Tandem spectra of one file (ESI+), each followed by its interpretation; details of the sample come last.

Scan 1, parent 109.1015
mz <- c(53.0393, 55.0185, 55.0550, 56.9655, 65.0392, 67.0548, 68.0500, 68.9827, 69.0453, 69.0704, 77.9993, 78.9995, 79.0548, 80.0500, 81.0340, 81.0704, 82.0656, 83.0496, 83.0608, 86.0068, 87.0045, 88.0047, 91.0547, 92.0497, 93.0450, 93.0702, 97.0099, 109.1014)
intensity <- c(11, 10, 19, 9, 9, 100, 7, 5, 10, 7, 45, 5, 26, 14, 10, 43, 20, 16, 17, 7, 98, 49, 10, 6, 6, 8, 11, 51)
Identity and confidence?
Tentative composition C8H13+. This scan alone may not settle the call. RT 88 s.

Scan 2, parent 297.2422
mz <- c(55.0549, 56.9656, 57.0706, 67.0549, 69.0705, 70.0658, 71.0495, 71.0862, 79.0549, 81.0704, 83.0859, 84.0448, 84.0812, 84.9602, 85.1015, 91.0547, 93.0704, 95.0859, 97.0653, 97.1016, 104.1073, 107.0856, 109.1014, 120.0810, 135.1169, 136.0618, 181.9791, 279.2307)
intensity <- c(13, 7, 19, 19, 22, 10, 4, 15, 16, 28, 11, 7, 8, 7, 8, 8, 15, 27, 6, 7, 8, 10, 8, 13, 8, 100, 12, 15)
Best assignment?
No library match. No confident formula. By mass alone: 135.1169 C10H15+, 109.1014 C8H13+, 107.0856 C8H11+, 104.1073 C5H14NO+, 97.1016 C7H13+, 97.0653 C6H9O+, 95.0859 C7H11+, 93.0704 C7H9+, 91.0547 C7H7+, 85.1015 C6H13+, 84.0812 C5H10N+, 84.0448 C4H6NO+, 83.0859 C6H11+, 81.0704 C6H9+, 79.0549 C6H7+, 71.0862 C5H11+, 70.0658 C4H8N+, 69.0705 C5H9+, 67.0549 C5H7+, 57.0706 C4H9+, 55.0549 C4H7+. RT 88 s.

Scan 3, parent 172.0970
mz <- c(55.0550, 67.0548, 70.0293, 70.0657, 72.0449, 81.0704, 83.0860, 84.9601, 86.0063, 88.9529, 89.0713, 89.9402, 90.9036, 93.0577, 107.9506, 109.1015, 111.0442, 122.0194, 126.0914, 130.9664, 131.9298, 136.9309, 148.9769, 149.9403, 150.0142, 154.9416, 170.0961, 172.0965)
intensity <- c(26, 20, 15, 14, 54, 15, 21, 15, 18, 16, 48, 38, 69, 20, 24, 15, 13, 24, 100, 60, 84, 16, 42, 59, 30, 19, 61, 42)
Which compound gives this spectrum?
Composition C8H14NO3+; not identified further. This scan alone may not settle the call. Much of the strong signal is not assigned to this ion. RT 89 s.

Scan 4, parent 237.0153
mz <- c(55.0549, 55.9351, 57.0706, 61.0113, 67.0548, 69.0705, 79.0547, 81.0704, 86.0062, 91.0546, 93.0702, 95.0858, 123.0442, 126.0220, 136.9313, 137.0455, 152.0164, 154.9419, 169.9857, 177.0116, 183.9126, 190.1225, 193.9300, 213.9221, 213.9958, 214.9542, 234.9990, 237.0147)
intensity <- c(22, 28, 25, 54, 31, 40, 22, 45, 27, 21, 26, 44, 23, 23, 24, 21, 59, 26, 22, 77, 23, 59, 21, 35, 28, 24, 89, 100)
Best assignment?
Composition C10H9N2OS2+; not identified further. This scan alone may not settle the call. RT 90 s.

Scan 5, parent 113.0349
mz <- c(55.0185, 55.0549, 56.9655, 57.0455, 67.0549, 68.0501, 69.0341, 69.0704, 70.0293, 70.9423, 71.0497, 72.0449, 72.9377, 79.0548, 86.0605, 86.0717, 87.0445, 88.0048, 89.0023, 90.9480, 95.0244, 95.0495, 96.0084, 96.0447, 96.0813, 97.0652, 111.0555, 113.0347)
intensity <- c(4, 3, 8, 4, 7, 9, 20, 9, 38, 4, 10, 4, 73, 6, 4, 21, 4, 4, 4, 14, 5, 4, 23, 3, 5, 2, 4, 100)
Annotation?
Composition C4H5N2O2+; not identified further. RT 91 s.

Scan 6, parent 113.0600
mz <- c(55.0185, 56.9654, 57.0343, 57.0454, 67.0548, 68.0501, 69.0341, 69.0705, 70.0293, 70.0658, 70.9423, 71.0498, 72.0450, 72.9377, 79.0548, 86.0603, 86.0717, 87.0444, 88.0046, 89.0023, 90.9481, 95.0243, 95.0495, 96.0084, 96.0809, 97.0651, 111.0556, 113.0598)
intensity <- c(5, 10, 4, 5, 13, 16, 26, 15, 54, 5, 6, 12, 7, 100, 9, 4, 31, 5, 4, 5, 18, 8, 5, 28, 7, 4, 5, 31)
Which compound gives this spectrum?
Tentative composition C6H9O2+. Possibly formed in the source. RT 92 s.

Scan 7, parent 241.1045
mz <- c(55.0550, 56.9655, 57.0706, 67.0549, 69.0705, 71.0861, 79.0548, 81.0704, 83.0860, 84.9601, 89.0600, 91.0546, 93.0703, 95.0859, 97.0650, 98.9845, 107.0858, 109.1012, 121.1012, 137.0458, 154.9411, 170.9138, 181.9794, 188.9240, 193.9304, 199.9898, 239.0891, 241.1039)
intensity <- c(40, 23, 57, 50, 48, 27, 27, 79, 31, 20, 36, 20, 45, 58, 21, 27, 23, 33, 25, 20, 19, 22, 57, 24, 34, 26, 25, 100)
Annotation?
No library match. No confident formula. By mass alone: 109.1012 C8H13+, 95.0859 C7H11+, 91.0546 C7H7+, 89.0600 C4H9O2+, 83.0860 C6H11+, 81.0704 C6H9+, 79.0548 C6H7+, 71.0861 C5H11+, 69.0705 C5H9+, 67.0549 C5H7+, 57.0706 C4H9+, 55.0550 C4H7+. Often a marker: 91.0546 (benzyl or tropylium), 89.0600 (polyethylene glycol unit); isomers are possible. RT 92 s.

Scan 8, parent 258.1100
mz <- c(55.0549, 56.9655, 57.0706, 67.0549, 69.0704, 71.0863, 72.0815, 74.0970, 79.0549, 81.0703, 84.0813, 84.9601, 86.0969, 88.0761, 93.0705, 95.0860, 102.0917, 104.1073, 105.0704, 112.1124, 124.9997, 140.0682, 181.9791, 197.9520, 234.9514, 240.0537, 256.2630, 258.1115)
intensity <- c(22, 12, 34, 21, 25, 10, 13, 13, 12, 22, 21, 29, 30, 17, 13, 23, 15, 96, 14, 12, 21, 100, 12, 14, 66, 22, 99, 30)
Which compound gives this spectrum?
Composition C8H21NO6P+; not identified further. RT 92 s.
Peak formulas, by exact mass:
m/z 55.0549 C4H7+
m/z 57.0706 C4H9+
m/z 67.0549 C5H7+
m/z 69.0704 C5H9+
m/z 71.0863 C5H11+
m/z 72.0815 C4H10N+
m/z 74.0970 C4H12N+
m/z 79.0549 C6H7+
m/z 81.0703 C6H9+
m/z 84.0813 C5H10N+
m/z 86.0969 C5H12N+
m/z 88.0761 C4H10NO+
m/z 93.0705 C7H9+
m/z 95.0860 C7H11+
m/z 102.0917 C5H12NO+
m/z 104.1073 C5H14NO+
m/z 105.0704 C8H9+
m/z 112.1124 C7H14N+
m/z 124.9997 C2H6O4P+
m/z 258.1115 precursor

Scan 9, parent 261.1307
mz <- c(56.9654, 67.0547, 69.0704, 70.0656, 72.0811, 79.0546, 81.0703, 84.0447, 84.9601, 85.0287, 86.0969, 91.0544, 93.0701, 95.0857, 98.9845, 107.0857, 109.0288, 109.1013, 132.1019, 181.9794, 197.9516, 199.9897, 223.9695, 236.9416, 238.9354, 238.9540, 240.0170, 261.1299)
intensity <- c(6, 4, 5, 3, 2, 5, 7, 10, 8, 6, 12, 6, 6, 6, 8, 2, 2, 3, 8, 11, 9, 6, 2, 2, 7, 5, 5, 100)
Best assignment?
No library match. No confident formula. By mass alone: 109.1013 C8H13+, 107.0857 C8H11+, 95.0857 C7H11+, 93.0701 C7H9+, 91.0544 C7H7+, 86.0969 C5H12N+, 84.0447 C4H6NO+, 81.0703 C6H9+, 79.0546 C6H7+, 72.0811 C4H10N+, 70.0656 C4H8N+, 69.0704 C5H9+, 67.0547 C5H7+. Often a marker: 91.0544 (benzyl or tropylium), 86.0969 (leucine or isoleucine immonium), 84.0447 (glutamate or glutamine fragment); isomers are possible. RT 94 s.

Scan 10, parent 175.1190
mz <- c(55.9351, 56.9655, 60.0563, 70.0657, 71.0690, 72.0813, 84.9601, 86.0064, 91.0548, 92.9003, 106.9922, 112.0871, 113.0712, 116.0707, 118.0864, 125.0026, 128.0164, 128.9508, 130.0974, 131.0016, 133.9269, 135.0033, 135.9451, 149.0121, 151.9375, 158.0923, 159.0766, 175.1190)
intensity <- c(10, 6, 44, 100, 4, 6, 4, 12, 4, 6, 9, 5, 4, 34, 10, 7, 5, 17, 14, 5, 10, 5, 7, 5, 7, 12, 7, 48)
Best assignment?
[M+H]+ of C6H14N4O2, probably Arginine, NC(N)=NCCCC(N)C(=O)O. Likely class: Carboxylic acids and derivatives. RT 94 s.
Peak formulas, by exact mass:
m/z 70.0657 C4H8N+
m/z 72.0813 C4H10N+
m/z 112.0871 C5H10N3+ (CH5NO2 lost)
m/z 116.0707 C5H10NO2+ (*CCCC(N)C(=O)O)
m/z 118.0864 C5H12NO2+ (*CCCC(N)C(=O)O)
m/z 130.0974 C5H12N3O+ (CH3NO lost)
m/z 158.0923 C6H12N3O2+ (NH3 lost)
m/z 175.1190 precursor
Ranked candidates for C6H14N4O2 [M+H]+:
0.80 Arginine, NC(N)=NCCCC(N)C(=O)O
0.20 other

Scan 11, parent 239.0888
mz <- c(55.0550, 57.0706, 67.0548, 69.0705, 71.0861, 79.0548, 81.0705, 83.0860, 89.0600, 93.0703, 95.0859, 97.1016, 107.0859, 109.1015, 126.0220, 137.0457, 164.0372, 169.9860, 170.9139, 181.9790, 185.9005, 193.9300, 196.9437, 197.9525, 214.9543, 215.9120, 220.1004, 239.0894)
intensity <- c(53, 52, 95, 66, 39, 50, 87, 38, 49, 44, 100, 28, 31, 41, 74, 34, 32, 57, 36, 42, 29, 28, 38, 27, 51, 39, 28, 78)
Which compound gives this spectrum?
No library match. No confident formula. By mass alone: 109.1015 C8H13+, 107.0859 C8H11+, 97.1016 C7H13+, 95.0859 C7H11+, 93.0703 C7H9+, 89.0600 C4H9O2+, 83.0860 C6H11+, 81.0705 C6H9+, 79.0548 C6H7+, 71.0861 C5H11+, 69.0705 C5H9+, 67.0548 C5H7+, 57.0706 C4H9+, 55.0550 C4H7+. Often a marker: 89.0600 (polyethylene glycol unit); isomers are possible. RT 95 s.

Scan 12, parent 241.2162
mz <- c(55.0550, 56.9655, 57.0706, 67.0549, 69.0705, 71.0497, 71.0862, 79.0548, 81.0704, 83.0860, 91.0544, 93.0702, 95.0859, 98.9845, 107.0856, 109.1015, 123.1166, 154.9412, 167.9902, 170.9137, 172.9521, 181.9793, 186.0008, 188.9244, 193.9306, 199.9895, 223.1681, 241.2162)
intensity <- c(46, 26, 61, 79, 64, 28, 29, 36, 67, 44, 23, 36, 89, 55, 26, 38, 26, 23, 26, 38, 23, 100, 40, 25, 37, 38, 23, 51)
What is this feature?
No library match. No confident formula. By mass alone: 123.1166 C9H15+, 109.1015 C8H13+, 95.0859 C7H11+, 83.0860 C6H11+, 81.0704 C6H9+, 71.0862 C5H11+, 71.0497 C4H7O+, 69.0705 C5H9+, 67.0549 C5H7+, 57.0706 C4H9+, 55.0550 C4H7+. RT 97 s.

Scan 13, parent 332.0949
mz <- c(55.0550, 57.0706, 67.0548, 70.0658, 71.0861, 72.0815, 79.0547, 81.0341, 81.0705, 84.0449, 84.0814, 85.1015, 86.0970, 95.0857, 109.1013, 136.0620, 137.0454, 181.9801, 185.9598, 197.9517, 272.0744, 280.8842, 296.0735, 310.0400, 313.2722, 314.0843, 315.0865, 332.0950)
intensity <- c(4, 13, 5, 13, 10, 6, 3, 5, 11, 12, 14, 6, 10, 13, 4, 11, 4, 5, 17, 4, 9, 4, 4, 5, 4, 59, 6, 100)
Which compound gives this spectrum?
Tentative composition C11H19NNaO9+. This scan alone may not settle the call. RT 98 s.
Peak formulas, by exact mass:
m/z 55.0550 C4H7+
m/z 57.0706 C4H9+
m/z 67.0548 C5H7+
m/z 70.0658 C4H8N+
m/z 71.0861 C5H11+
m/z 72.0815 C4H10N+
m/z 79.0547 C6H7+
m/z 81.0341 C5H5O+
m/z 81.0705 C6H9+
m/z 84.0449 C4H6NO+
m/z 84.0814 C5H10N+
m/z 85.1015 C6H13+
m/z 86.0970 C5H12N+
m/z 95.0857 C7H11+
m/z 109.1013 C8H13+
m/z 137.0454 C4H9O5+
m/z 272.0744 C9H15NNaO7+ (C2H4O2 lost)
m/z 314.0843 C11H17NNaO8+ (H2O lost)
m/z 332.0950 precursor

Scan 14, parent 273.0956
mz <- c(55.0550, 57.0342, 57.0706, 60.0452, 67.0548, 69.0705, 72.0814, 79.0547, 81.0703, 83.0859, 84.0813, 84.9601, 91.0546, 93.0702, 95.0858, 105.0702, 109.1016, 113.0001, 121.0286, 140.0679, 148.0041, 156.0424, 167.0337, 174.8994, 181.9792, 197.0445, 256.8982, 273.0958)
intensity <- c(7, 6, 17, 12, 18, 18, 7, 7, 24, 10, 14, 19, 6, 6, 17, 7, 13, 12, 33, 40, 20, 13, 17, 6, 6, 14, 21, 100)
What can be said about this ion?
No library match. No confident formula. By mass alone: 109.1016 C8H13+, 105.0702 C8H9+, 95.0858 C7H11+, 93.0702 C7H9+, 91.0546 C7H7+, 84.0813 C5H10N+, 83.0859 C6H11+, 81.0703 C6H9+, 79.0547 C6H7+, 72.0814 C4H10N+, 69.0705 C5H9+, 67.0548 C5H7+, 60.0452 C2H6NO+, 57.0706 C4H9+, 57.0342 C3H5O+, 55.0550 C4H7+. Often a marker: 84.0813 (lysine or pipecolate immonium); isomers are possible. RT 100 s.

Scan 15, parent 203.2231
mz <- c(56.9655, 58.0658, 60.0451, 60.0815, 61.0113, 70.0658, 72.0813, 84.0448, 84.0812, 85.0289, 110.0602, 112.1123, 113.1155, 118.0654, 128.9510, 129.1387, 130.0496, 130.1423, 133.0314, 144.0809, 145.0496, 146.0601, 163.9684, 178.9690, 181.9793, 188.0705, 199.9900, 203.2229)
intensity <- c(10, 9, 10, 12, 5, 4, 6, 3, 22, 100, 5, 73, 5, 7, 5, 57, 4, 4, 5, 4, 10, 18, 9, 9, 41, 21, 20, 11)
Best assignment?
Composition C10H27N4+; not identified further. Much of the strong signal is not assigned to this ion. RT 100 s.

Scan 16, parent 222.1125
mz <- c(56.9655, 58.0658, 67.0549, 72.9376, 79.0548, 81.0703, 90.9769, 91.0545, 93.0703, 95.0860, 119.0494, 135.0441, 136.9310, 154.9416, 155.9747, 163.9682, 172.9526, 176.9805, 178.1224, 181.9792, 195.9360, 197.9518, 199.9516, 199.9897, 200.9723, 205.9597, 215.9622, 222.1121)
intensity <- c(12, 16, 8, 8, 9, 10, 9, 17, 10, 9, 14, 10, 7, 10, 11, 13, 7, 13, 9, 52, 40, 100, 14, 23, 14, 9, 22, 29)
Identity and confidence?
Composition C12H16NO3+; not identified further. This scan alone may not settle the call. Much of the strong signal is not assigned to this ion. RT 100 s.

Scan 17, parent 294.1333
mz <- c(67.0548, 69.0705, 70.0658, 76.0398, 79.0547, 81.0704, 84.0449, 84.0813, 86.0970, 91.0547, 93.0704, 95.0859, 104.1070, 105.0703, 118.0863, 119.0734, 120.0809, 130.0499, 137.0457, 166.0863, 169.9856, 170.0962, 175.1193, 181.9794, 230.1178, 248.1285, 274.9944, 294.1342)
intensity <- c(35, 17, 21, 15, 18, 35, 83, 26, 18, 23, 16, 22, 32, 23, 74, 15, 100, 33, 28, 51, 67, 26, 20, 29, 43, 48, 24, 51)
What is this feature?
Tentative composition C15H20NO5+. RT 100 s.
Peak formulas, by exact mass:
m/z 67.0548 C5H7+
m/z 69.0705 C5H9+
m/z 70.0658 C4H8N+
m/z 76.0398 C2H6NO2+
m/z 79.0547 C6H7+
m/z 81.0704 C6H9+
m/z 84.0449 C4H6NO+
m/z 84.0813 C5H10N+
m/z 86.0970 C5H12N+
m/z 91.0547 C7H7+
m/z 93.0704 C7H9+
m/z 95.0859 C7H11+
m/z 104.1070 C5H14NO+
m/z 105.0703 C8H9+
m/z 118.0863 C5H12NO2+
m/z 119.0734 C8H9N+•
m/z 120.0809 C8H10N+
m/z 130.0499 C5H8NO3+
m/z 137.0457 C4H9O5+
m/z 166.0863 C9H12NO2+
m/z 170.0962 C12H12N+
m/z 230.1178 C14H16NO2+ (CH2O2 + H2O lost)
m/z 248.1285 C14H18NO3+ (CH2O2 lost)
m/z 294.1342 precursor
Ranked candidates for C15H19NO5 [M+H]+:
0.09 6-[(1-carboxy-2-phenylethyl)amino]-6-oxohexanoic acid, O=C(O)CCCCC(=O)NC(Cc1ccccc1)C(=O)O (in silico)
0.91 other

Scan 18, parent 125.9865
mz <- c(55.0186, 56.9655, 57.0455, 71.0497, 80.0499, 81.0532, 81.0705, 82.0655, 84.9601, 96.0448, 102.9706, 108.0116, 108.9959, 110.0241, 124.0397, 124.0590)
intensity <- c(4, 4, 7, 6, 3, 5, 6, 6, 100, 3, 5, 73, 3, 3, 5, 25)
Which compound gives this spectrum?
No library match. No confident formula. RT 100 s.

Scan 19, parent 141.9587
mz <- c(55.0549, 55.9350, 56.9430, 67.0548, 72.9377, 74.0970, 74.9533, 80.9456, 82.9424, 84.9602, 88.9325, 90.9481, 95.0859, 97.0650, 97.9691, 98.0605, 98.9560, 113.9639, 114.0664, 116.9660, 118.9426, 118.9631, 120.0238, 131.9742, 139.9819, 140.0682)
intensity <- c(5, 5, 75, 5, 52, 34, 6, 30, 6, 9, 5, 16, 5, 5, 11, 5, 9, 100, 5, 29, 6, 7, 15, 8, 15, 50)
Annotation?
Likely iron adduct ion: FeC3H4NO2+. RT 102 s.

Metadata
Organism or sample type: Mus musculus
Instrument: Q Exactive
Sample metadata: treatment: vehicle; material: heart slices; latitude and longitude as deposited: 35.19 N, 97.44 W; method: C8 column, positive mode, Q Exactive; extract: methanol-water (1:1)
Dataset: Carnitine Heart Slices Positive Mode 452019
